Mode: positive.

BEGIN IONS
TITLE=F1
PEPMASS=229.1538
55.0188 6 C3H3O+
58.0658 7 C3H8N+
59.0731 6
60.0800 13 C3H10N+
70.0650 27 C4H8N+
83.0836 3
114.0536 6
124.0801 6
142.0847 39
201.1648 3
229.1531 100 C11H21N2O3+ precursor
END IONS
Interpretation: The ion is C11H21N2O3+. Class: Carboxylic acids and derivatives. Eluted at 22.8 min.

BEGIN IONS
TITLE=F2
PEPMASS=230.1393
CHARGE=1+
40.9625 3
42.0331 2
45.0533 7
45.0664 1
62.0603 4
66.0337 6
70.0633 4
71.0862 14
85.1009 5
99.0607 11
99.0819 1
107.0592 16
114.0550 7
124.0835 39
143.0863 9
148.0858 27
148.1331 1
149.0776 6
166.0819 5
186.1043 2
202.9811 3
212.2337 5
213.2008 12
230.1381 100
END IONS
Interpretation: The ion is C12H16N5+. This scan alone may not settle the call. Eluted at 23.5 min.

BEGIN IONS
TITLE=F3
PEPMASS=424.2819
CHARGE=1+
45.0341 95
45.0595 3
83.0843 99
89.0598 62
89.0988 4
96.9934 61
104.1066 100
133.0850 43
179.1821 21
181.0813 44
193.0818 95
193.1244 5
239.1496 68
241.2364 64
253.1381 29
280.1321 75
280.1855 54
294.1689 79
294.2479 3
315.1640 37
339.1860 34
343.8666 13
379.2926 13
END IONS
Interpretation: Fragments with one fitting formula: 104.1066 C5H14NO+, 89.0598 C4H9O2+, 83.0843 C6H11+, 45.0341 C2H5O+. Commonly read as 104.1066 (choline), 89.0598 (polyethylene glycol unit), though other structures fit. Eluted at 22.7 min.

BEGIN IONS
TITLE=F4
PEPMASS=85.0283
41.0389 18 C3H5+ (CO2 lost)
43.0195 30
44.9968 19 CHO2+ (C3H4 lost)
45.0618 8
57.0342 100 C3H5O+ (CO lost)
85.0273 32 C4H5O2+ precursor
END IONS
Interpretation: Ion C4H5O2+, likely [M+H]+ of C4H4O2; structure open. This scan alone may not settle the call. Eluted at 23.3 min.

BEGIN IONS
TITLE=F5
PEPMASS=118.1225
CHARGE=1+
44.0504 23 C2H6N+ (C4H10O lost)
45.0338 4
46.0653 3
55.0548 11 C4H7+ (C2H9NO lost)
58.0654 64 C3H8N+ (C3H8O lost)
59.0733 100
72.0809 16 C4H10N+ (C2H6O lost)
74.0968 3
86.0966 8 C5H12N+ (CH4O lost)
100.1127 14 C6H14N+ (H2O lost)
118.1228 8 C6H16NO+ precursor
END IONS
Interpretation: Likely N,N-Diethylethanolamine, CCN(CC)CCO (C6H15NO, [M+H]+). Class: Organonitrogen compounds. Eluted at 23.0 min.
Possible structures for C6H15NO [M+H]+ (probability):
  N,N-Diethylethanolamine, CCN(CC)CCO (79%)
  something else (21%)

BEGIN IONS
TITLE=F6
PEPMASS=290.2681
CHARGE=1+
43.0540 3 C3H7+
44.0497 5 C2H6N+
55.0543 7 C4H7+
56.0501 19 C3H6N+
57.0713 24
60.0457 20
71.0863 12 C5H11+
74.0576 5
86.0583 4
88.0753 16 C4H10NO+
97.0629 6
118.0852 4 C5H12NO2+
122.0818 22 C4H12NO3+
123.0841 11
129.0540 3
162.0890 7
184.2000 3
228.2290 3
242.2468 64 C15H32NO+ (CH4O2 lost)
272.2586 14 C16H34NO2+ (H2O lost)
290.2670 100 C16H36NO3+ precursor
END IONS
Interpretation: Tentatively N,N-bis(2-hydroxyethyl)dodecan-1-amine oxide, CCCCCCCCCCCC[N+]([O-])(CCO)CCO or a related isomer (C16H35NO3, [M+H]+). Class: Organonitrogen compounds. Eluted at 24.0 min.
Possible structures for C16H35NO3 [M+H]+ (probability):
  N,N-bis(2-hydroxyethyl)dodecan-1-amine oxide, CCCCCCCCCCCC[N+]([O-])(CCO)CCO (64%)
  something else (36%)

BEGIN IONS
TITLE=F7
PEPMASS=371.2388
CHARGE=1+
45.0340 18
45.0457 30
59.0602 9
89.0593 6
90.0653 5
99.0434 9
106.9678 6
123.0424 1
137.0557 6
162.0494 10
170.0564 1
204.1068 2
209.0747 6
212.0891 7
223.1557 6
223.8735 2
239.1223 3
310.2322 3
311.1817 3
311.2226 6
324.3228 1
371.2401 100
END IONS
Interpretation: Fragments with one fitting formula: 89.0593 C4H9O2+, 59.0602 C2H7N2+, 45.0340 C2H5O+. Commonly read as 89.0593 (polyethylene glycol unit), though other structures fit. Eluted at 23.0 min.

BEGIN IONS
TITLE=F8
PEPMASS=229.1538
43.0541 7 C3H7+
58.0636 4
60.0813 30 C3H10N+
66.0334 5 C4H4N+
70.0648 39 C4H8N+
114.0518 13
123.1196 4
124.0868 4
142.0855 83 C7H12NO2+ (C4H9NO lost)
143.0853 7
152.1528 5
189.1052 2
229.1538 100 C11H21N2O3+ precursor
END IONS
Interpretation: [M]+ of C11H21N2O3; best candidate, uncertain: Tmap, CC(C(=O)N1CCCC1C(=O)[O-])[N+](C)(C)C. Class: Carboxylic acids and derivatives. Eluted at 23.4 min.
Possible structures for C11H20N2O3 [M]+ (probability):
  Tmap, CC(C(=O)N1CCCC1C(=O)[O-])[N+](C)(C)C (69%)
  something else (31%)

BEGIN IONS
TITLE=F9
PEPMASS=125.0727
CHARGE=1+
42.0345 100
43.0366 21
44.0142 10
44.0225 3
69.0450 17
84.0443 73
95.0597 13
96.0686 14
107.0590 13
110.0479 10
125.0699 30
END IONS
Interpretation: Fragments with one fitting formula: 84.0443 C4H6NO+, 69.0450 C3H5N2+, 42.0345 C2H4N+. Commonly read as 84.0443 (glutamate or glutamine fragment), though other structures fit. Eluted at 24.3 min.

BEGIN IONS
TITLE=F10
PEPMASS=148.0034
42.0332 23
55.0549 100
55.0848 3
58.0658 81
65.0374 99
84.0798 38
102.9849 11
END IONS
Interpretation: The ion is C2H7NNaO3S+. Another ion of the same compound would help confirm this. Much of the strong signal is not assigned to this ion. Eluted at 23.9 min.

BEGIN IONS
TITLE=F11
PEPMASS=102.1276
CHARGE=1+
41.0394 5 C3H5+ (C3H11N lost)
43.0538 7 C3H7+ (C3H9N lost)
44.0501 25 C2H6N+ (C4H10 lost)
45.0336 23
46.0289 4
46.0649 33 C2H8N+ (C4H8 lost)
58.0654 100 C3H8N+ (C3H8 lost)
59.0731 54
60.0816 12 C3H10N+ (C3H6 lost)
74.0965 16 C4H12N+ (C2H4 lost)
87.0661 10
102.1275 12 C6H16N+ precursor
END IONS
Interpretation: Ion C6H16N+, likely [M+H]+ of C6H15N; structure open. This scan alone may not settle the call. Eluted at 23.6 min.
Possible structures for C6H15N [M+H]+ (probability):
  hexylamine, CCCCCCN (34%)
  something else (66%)

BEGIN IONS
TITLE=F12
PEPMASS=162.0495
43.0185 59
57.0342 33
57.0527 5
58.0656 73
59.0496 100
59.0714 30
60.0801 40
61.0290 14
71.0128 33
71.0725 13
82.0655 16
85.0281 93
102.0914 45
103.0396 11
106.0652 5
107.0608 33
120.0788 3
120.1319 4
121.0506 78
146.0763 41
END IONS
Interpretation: No confident match or formula. Eluted at 23.1 min.

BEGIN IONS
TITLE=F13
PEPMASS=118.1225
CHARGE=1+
44.0501 35 C2H6N+ (C4H10O lost)
45.0341 16 C2H5O+ (C4H11N lost)
58.0655 93 C3H8N+ (C3H8O lost)
59.0732 100
70.0658 3
72.0810 26 C4H10N+ (C2H6O lost)
74.0971 12 C4H12N+ (C2H4O lost)
86.0958 12 C5H12N+ (CH4O lost)
91.0546 2
100.0750 3
100.1118 15 C6H14N+ (H2O lost)
118.1228 12 C6H16NO+ precursor
END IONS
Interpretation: Likely N,N-Diethylethanolamine, CCN(CC)CCO (C6H15NO, [M+H]+). Class: Organonitrogen compounds. Eluted at 23.6 min.
Possible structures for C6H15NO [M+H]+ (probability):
  N,N-Diethylethanolamine, CCN(CC)CCO (80%)
  something else (20%)

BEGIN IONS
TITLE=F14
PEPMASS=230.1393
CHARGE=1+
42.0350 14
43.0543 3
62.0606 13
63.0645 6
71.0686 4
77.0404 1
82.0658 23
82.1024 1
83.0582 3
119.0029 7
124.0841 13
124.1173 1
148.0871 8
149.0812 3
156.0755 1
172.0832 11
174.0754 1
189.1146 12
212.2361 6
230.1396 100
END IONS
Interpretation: The ion is C12H16N5+. This scan alone may not settle the call. Eluted at 24.1 min.

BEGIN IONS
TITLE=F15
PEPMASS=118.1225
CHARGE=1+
44.0499 20 C2H6N+ (C4H10O lost)
45.0341 15 C2H5O+ (C4H11N lost)
46.0661 6
57.0569 2
58.0655 73 C3H8N+ (C3H8O lost)
59.0735 100
72.0809 21 C4H10N+ (C2H6O lost)
74.0966 10 C4H12N+ (C2H4O lost)
86.0964 12 C5H12N+ (CH4O lost)
90.0909 3
100.1117 13 C6H14N+ (H2O lost)
118.1212 8 C6H16NO+ precursor
END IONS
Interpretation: Likely N,N-Diethylethanolamine, CCN(CC)CCO (C6H15NO, [M+H]+). Class: Organonitrogen compounds. Eluted at 24.1 min.
Possible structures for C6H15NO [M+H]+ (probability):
  N,N-Diethylethanolamine, CCN(CC)CCO (80%)
  something else (20%)

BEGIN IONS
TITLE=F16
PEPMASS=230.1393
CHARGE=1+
42.0340 8 C2H4N+
43.0541 5 C3H7+
44.0494 3 C2H6N+
58.0641 8 C3H8N+
59.0610 10 C2H7N2+
71.0665 6
82.0645 14 C5H8N+
112.1093 7
124.0873 16 C6H10N3+
142.0854 7
148.0867 41 C8H10N3+ (C4H6N2 lost)
149.0775 4
172.0818 3
189.1095 5
213.0245 5
230.1407 100 C12H16N5+ precursor
END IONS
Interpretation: Ion C12H16N5+, likely [M+H]+ of C12H15N5; structure open. Class: Diazines. This scan alone may not settle the call. Eluted at 22.7 min.
Possible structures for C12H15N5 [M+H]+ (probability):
  Cc1cc(Nc2cc(C)nc(C)n2)nc(C)n1 (17%)
  Cc1cc(C)nc(Nc2nc(C)cc(C)n2)n1 (15%)
  something else (68%)

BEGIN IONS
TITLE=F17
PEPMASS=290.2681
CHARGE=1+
43.0541 6 C3H7+
56.0494 9 C3H6N+
57.0696 24 C4H9+
58.0632 3
85.0995 7
86.0593 4 C4H8NO+
88.0750 17 C4H10NO+
95.0855 9 C7H11+
100.1107 2
118.0857 13 C5H12NO2+
188.1172 4
228.2310 6 C14H30NO+ (C2H6O2 lost)
242.2469 70 C15H32NO+ (CH4O2 lost)
246.2098 4
272.2561 17
290.2668 100 C16H36NO3+ precursor
END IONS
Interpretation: Tentatively N,N-bis(2-hydroxyethyl)dodecan-1-amine oxide, CCCCCCCCCCCC[N+]([O-])(CCO)CCO or a related isomer (C16H35NO3, [M+H]+). Eluted at 23.4 min.
Possible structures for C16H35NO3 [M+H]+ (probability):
  N,N-bis(2-hydroxyethyl)dodecan-1-amine oxide, CCCCCCCCCCCC[N+]([O-])(CCO)CCO (57%)
  something else (43%)

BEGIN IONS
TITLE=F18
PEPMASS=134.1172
45.0350 7
64.9160 4
64.9278 15
80.0583 4
86.0962 100 C5H12N+ (CH4O2 lost)
93.0467 4
105.9529 10
107.0584 6
134.1173 7 C6H16NO2+ precursor
END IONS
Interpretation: Best ion formula, uncertain: C6H16NO2+. This spectrum alone may not be enough to confirm it. Eluted at 23.5 min.

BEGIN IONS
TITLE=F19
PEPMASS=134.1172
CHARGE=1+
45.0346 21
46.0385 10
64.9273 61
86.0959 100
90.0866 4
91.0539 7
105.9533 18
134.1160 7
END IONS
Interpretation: The ion is C6H16NO2+. This scan alone may not settle the call. Eluted at 24.3 min.

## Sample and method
Organism: Homo sapiens
Mass spectrometer: 6545 Q-TOF LC/MS
Study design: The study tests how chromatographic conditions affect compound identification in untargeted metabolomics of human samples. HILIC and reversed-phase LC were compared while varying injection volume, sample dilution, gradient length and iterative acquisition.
Run details: dose: 2 uL injection
Title: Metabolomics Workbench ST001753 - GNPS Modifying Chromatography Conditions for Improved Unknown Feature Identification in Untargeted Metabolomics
Keywords: GNPS
MassIVE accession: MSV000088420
